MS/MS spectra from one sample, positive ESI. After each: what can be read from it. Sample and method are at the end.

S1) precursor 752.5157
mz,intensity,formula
89.060,24,C4H9O2+
130.963,3,
131.072,3,C9H9N+•
133.086,29,C6H13O3+
148.084,3,
155.100,3,
165.090,8,C10H13O2+
177.116,15,C11H15NO+•
186.082,3,
189.164,3,C14H21+
197.076,4,
214.117,3,
228.154,3,
233.189,27,C16H25O+
234.195,5,
268.133,4,C17H18NO2+
277.216,25,C18H29O2+
278.221,6,
331.171,4,C23H23O2+
375.199,4,
385.133,4,C14H25O12+
453.338,4,
523.271,5,
655.679,4,
664.022,3,
735.487,19,C38H71O13+ (NH3 lost)
736.494,4,
752.514,100,C38H74NO13+ precursor
Call: Ion formula probably C38H74NO13+. Estimated probability 0.81. tR 8.1 min.

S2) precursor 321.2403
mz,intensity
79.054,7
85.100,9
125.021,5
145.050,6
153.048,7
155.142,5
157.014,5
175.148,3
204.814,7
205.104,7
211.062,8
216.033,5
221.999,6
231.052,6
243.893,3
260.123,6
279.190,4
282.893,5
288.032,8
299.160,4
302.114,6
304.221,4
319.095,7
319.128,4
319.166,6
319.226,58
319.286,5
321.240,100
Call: Ion formula probably C18H34NaO3+. This ion alone may not settle the call. tR 8.1 min.

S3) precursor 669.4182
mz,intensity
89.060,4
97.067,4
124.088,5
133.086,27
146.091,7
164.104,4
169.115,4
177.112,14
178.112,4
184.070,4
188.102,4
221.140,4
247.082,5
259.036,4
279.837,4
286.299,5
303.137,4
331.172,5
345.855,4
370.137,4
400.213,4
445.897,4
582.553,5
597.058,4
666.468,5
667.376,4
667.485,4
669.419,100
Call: Ion formula probably C34H62NaO11+. tR 8.1 min.

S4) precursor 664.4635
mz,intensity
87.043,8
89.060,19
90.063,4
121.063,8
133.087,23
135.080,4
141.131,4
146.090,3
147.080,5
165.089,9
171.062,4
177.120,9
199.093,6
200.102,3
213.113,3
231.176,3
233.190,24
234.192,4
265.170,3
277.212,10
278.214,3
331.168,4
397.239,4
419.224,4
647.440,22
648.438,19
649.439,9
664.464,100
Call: Ion formula probably C34H66NO11+. The call may need more than this one scan. tR 8.1 min.

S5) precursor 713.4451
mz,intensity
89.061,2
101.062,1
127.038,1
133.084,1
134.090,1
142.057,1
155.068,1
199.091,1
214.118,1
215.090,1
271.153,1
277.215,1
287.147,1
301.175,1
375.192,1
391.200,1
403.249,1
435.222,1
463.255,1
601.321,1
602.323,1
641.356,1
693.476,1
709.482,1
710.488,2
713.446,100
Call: Ion formula probably C36H66NaO12+. tR 8.2 min.

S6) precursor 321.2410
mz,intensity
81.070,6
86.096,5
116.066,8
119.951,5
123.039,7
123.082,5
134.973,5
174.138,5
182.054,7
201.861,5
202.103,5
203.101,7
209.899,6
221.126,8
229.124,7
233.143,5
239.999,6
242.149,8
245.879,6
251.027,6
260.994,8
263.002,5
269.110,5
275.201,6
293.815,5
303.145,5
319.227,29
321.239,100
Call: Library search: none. No confident formula. Low-mass fragments fit 86.096 C5H12N+, 81.070 C6H9+. Commonly read as 86.096 (leucine or isoleucine immonium), though other structures fit. tR 8.0 min.

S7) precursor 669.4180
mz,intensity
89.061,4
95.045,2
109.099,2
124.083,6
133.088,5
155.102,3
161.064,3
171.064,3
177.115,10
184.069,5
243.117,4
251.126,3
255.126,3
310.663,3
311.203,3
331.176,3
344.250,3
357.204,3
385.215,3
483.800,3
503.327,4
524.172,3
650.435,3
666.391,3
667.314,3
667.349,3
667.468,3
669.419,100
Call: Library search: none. No confident formula. tR 8.1 min.

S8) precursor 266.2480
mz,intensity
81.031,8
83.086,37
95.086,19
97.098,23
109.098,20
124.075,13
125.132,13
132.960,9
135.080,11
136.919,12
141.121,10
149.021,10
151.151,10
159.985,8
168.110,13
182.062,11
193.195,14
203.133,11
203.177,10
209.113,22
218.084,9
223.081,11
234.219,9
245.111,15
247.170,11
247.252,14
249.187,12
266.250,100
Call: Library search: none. No confident formula. Low-mass fragments fit 125.132 C9H17+, 95.086 C7H11+, 83.086 C6H11+. tR 8.1 min.

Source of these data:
MS platform: maXis 4G
Run type: blank
Dataset: Nobel twin study blood plasma
Keywords: blood, serum, twins, NAFLD, Cirrhosis
